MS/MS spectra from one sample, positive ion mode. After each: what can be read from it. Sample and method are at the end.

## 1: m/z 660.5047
>10%: m/z 55.0548 [C4H7+]; 57.0704 [C4H9+]; 67.0547 [C5H7+]; 71.0859 [C5H11+]; 81.0701 [C6H9+]; 83.0857 [C6H11+]; 95.0856 [C7H11+]; 97.1013 [C7H13+]; 107.0856 [C8H11+]; 109.1011 [C8H13+]; 125.0962; 143.1069 [C8H15O2+]; 153.0914 [C9H13O2+]; 189.1122 [C9H17O4+]; 227.1280 [C12H19O4+]; 245.1388 [C12H21O5+]; 313.2735 [C19H37O3+]; 369.2276; 387.2382 [C20H35O7+]; 455.3723 [C27H51O5+]; 483.3684 [C28H51O6+]; 625.4681 [C36H65O8+ (H2O + NH3 lost)]
Interpretation: Best ion formula, uncertain: C36H70NO9+. RT 6.0 min.

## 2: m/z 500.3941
>10%: m/z 81.0701 [C6H9+]; 149.0961 [C10H13O+]; 163.1119 [C11H15O+]; 167.1068 [C10H15O2+]; 191.1067 [C12H15O2+]; 209.1174 [C12H17O3+]; 459.3234; 460.3269; 465.3576 [C28H49O5+ (H2O + NH3 lost)]
<10%: m/z 57.0704; 71.0858 [C5H11+]; 87.0442 [C4H7O2+]; 95.0857 [C7H11+]; 99.0442 [C5H7O2+]; 101.0598 [C5H9O2+]; 107.0855; 109.1012 [C8H13+]; 121.1013; 125.0599 [C7H9O2+]; 129.0547 [C6H9O3+]; 227.1276 [C12H19O4+]; 466.3598
Interpretation: C28H54NO6+; most likely C28H50O6 as [M+NH4]+. No structure assigned. Estimated probability 0.92. RT 5.9 min.

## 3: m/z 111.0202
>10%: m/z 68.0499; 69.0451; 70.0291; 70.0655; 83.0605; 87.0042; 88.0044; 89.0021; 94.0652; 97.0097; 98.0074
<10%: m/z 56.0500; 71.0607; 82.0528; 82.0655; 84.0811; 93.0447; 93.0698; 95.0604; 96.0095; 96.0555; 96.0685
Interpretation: Formula: undetermined. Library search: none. RT 5.9 min.

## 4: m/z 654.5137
>10%: m/z 57.0705 [C4H9+]; 71.0860 [C5H11+]; 81.0700 [C6H9+]; 89.0599; 95.0857 [C7H11+]; 125.0963; 171.1381 [C10H19O2+]; 199.1693 [C12H23O2+]
<10%: m/z 85.1013 [C6H13+]; 93.0700 [C7H9+]; 99.0443 [C5H7O2+]; 107.0856 [C8H11+]; 109.1014 [C8H13+]; 111.0805 [C7H11O+]; 119.0858 [C9H11+]; 121.1013; 133.1013; 149.0956 [C10H13O+]; 151.1118 [C10H15O+]; 167.1070 [C10H15O2+]; 183.1023 [C10H15O3+]; 293.1754 [C17H25O4+]
Interpretation: C34H72NO10+; most likely C34H68O10 as [M+NH4]+. No structure assigned. This scan alone may not settle the call. Estimated probability 0.76. RT 5.9 min.
Candidates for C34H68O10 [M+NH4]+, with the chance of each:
- CCCCCCCCCCCCCCCCCC(=O)OCCOCCOCCOCCOCCOCCOCCOCCO (0.35)
- something else (0.65)

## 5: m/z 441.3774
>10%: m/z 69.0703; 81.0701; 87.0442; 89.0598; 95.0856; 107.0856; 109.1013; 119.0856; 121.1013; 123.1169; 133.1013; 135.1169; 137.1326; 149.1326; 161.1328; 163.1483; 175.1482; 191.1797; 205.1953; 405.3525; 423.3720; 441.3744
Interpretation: Small ions: 163.1483 C12H19+, 161.1328 C12H17+, 149.1326 C11H17+, 137.1326 C10H17+, 135.1169 C10H15+, 123.1169 C9H15+, 119.0856 C9H11+, 109.1013 C8H13+, 107.0856 C8H11+, 95.0856 C7H11+, 89.0598 C4H9O2+, 87.0442 C4H7O2+, 81.0701 C6H9+, 69.0703 C5H9+. Often a marker: 89.0598 (polyethylene glycol unit); isomers are possible. Formula: undetermined. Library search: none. RT 5.9 min.

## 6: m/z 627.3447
>10%: m/z 57.0340 [C3H5O+]; 57.0704 [C4H9+]; 59.0497 [C3H7O+]; 71.0859 [C5H11+]; 81.0703 [C6H9+]; 87.0442 [C4H7O2+]; 95.0855 [C7H11+]; 99.0441 [C5H7O2+]; 109.0648 [C7H9O+]; 109.1011 [C8H13+]; 111.0805 [C7H11O+]; 121.1016; 125.0598 [C7H9O2+]; 149.0968 [C10H13O+]; 153.0547 [C8H9O3+]; 291.1587 [C17H23O4+]; 309.0500; 403.0945 [C20H20O7P+]; 459.1577 [C24H28O7P+]; 515.2192 [C28H36O7P+]; 571.2822 [C32H44O7P+ (C4H8 lost)]; 627.3485 [C36H52O7P+ (precursor)]
Interpretation: C36H52O7P+; most likely C36H51O7P as [M+H]+. No structure assigned. This scan alone may not settle the call. Estimated probability 0.72. RT 6.0 min.

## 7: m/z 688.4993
>10%: m/z 81.0701 [C6H9+]; 83.0857 [C6H11+]; 97.1013 [C7H13+]; 125.0962; 171.1015 [C9H15O3+]; 189.1122 [C9H17O4+]; 227.1281 [C12H19O4+]; 397.2225; 415.2329 [C21H35O8+]; 483.3684 [C28H51O6+]
<10%: m/z 55.0548 [C4H7+]; 57.0705 [C4H9+]; 67.0546 [C5H7+]; 71.0859 [C5H11+]; 85.1014 [C6H13+]; 95.0856 [C7H11+]; 107.0857 [C8H11+]; 109.1014 [C8H13+]; 135.0806; 153.0910 [C9H13O2+]; 245.1388 [C12H21O5+]; 653.4628 [C37H65O9+ (H2O + NH3 lost)]
Interpretation: Best ion formula, uncertain: C37H70NO10+. RT 5.9 min.

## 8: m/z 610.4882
>10%: m/z 57.0704 [C4H9+]; 71.0859 [C5H11+]; 89.0599; 171.1381 [C10H19O2+]; 199.1693 [C12H23O2+]
<10%: m/z 81.0701 [C6H9+]; 83.0857 [C6H11+]; 85.1013 [C6H13+]; 93.0702 [C7H9+]; 95.0856 [C7H11+]; 99.0440 [C5H7O2+]; 107.0855 [C8H11+]; 109.0651 [C7H9O+]; 109.1014 [C8H13+]; 111.0807 [C7H11O+]; 119.0856 [C9H11+]; 121.1009; 133.0862; 149.0963 [C10H13O+]; 151.1120 [C10H15O+]; 153.0913 [C9H13O2+]; 183.1021 [C10H15O3+]
Interpretation: Best ion formula, uncertain: C32H68NO9+. Estimated probability 0.59. RT 5.9 min.
Candidates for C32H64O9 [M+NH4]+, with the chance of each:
- CCCCCCCCCC(=O)OCCOCCOCCOCCOCCOCCOCCOCCCCCCCC (0.29)
- CCCCCCCCCCOCCOCCOCCOCCOCCOCCOCCOC(=O)CCCCCCC (0.18)
- something else (0.53)

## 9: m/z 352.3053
>10%: m/z 57.0704 [C4H9+]; 69.0703 [C5H9+]; 71.0859 [C5H11+]; 85.1013 [C6H13+]; 87.0442 [C4H7O2+]; 89.0598; 95.0857 [C7H11+]; 133.0860; 195.1228 [C8H19O5+]; 335.2788 [C18H39O5+ (NH3 lost)]
<10%: m/z 81.0700 [C6H9+]; 83.0859 [C6H11+]; 97.1011 [C7H13+]; 107.0702 [C4H11O3+]; 107.0854; 109.1013 [C8H13+]; 115.0754 [C6H11O2+]; 121.1013; 135.1167; 151.0963 [C6H15O4+]; 177.1122; 229.2165
Interpretation: [M+NH4]+ of C18H38O5; a weak lead is 2-[2-[2-(2-decoxyethoxy)ethoxy]ethoxy]ethanol, CCCCCCCCCCOCCOCCOCCOCCO or something close to it. Likely class: Organooxygen compounds. Estimated probability 0.52. RT 5.9 min.
Candidates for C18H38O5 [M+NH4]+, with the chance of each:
- 2-[2-[2-(2-decoxyethoxy)ethoxy]ethoxy]ethanol, CCCCCCCCCCOCCOCCOCCOCCO (0.34)
- 2-[2-[2-[2-(8-methylnonoxy)ethoxy]ethoxy]ethoxy]ethanol, CC(C)CCCCCCCOCCOCCOCCOCCO (0.08)
- something else (0.58)

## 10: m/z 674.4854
>10%: m/z 57.0704 [C4H9+]; 69.0702 [C5H9+]; 71.0859 [C5H11+]; 81.0701 [C6H9+]; 83.0857 [C6H11+]; 87.0442 [C4H7O2+]; 95.0856 [C7H11+]; 97.1012 [C7H13+]; 107.0857 [C8H11+]; 109.1013 [C8H13+]; 111.0804 [C7H11O+]; 125.0962; 157.0860 [C8H13O3+]; 175.0966 [C8H15O4+]; 189.1123 [C9H17O4+]; 213.1123 [C11H17O4+]; 227.1279 [C12H19O4+]; 383.2065; 401.2170 [C20H33O8+]; 469.3528 [C27H49O6+]; 483.3682 [C28H51O6+]; 639.4485 [C36H63O9+ (H2O + NH3 lost)]
Interpretation: Best ion formula, uncertain: C36H68NO10+. RT 5.9 min.

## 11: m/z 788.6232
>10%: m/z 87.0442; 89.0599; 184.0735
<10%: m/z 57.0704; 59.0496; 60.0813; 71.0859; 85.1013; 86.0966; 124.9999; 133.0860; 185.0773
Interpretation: Small ions: 89.0599 C4H9O2+, 87.0442 C4H7O2+, 86.0966 C5H12N+, 59.0496 C3H7O+. Formula: undetermined. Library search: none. RT 5.9 min.

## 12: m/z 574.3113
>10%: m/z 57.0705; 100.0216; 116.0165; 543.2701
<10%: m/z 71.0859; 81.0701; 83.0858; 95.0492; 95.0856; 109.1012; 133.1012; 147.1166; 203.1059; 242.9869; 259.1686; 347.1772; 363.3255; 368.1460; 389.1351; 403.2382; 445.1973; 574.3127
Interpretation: Best ion formula, uncertain: C26H50NNaO9P+. The call may need more than this one scan. Some main peaks are unassigned, so the spectrum may be mixed. RT 5.9 min.

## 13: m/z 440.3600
>10%: m/z 57.0704 [C4H9+]; 59.0496 [C3H7O+]; 81.0701 [C6H9+]; 87.0442 [C4H7O2+]; 89.0598 [C4H9O2+]; 95.0856 [C7H11+]; 107.0855 [C8H11+]; 109.1013 [C8H13+]; 119.0856 [C9H11+]; 121.1012; 123.1167 [C9H15+]; 133.0860; 135.1168 [C10H15+]; 173.1324 [C13H17+]; 191.1795 [C14H23+]; 421.3450; 423.3257
<10%: m/z 69.0703 [C5H9+]; 83.0857 [C6H11+]; 133.1011; 149.1325 [C11H17+]; 235.1696 [C15H23O2+]
Interpretation: Best ion formula, uncertain: C22H50NO7+. The call may need more than this one scan. Estimated probability 0.52. RT 5.9 min.
Candidates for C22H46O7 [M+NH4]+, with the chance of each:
- CCCCCCCCCCOCCOCCOCCOCCOCCOCCO (0.23)
- something else (0.77)

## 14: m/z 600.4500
>10%: m/z 57.0704 [C4H9+]; 71.0858 [C5H11+]; 81.0701 [C6H9+]; 89.0598; 93.0699 [C7H9+]; 95.0492 [C6H7O+]; 95.0856 [C7H11+]; 99.0441 [C5H7O2+]; 101.0598 [C5H9O2+]; 107.0855 [C8H11+]; 109.0649 [C7H9O+]; 109.1011 [C8H13+]; 121.1011; 123.0806; 149.0962 [C10H13O+]; 165.0912 [C10H13O2+]; 167.1068 [C10H15O2+]; 183.1018 [C10H15O3+]; 209.1171 [C12H17O3+]; 273.1482 [C17H21O3+]; 291.1588 [C17H23O4+]; 309.1692 [C17H25O5+]
Interpretation: C33H62NO8+; most likely C33H58O8 as [M+NH4]+. No structure assigned. This scan alone may not settle the call. Estimated probability 0.80. RT 5.9 min.

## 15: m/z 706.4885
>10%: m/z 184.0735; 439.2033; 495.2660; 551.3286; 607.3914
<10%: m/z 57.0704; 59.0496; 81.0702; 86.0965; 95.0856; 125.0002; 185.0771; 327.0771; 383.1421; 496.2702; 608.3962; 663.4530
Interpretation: Small ions: 86.0965 C5H12N+, 57.0704 C4H9+. Ranked ion formulas (unconfirmed): C37H74NO7P2+ (score 0.10, explains 95%). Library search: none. RT 5.9 min.

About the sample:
Organism or sample type: Homo sapiens
Mass spectrometer: Q Exactive
Study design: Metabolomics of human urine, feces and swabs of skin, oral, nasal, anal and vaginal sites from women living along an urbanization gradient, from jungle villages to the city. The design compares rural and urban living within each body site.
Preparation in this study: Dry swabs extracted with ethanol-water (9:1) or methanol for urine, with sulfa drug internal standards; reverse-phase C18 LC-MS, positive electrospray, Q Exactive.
Clinical group: healthy
Method: C18 positive ESI, Q Exactive
Material: nasal cavity
Extract: ethanol-water (9:1)
Dataset: Amerindians UrbanizationGradient
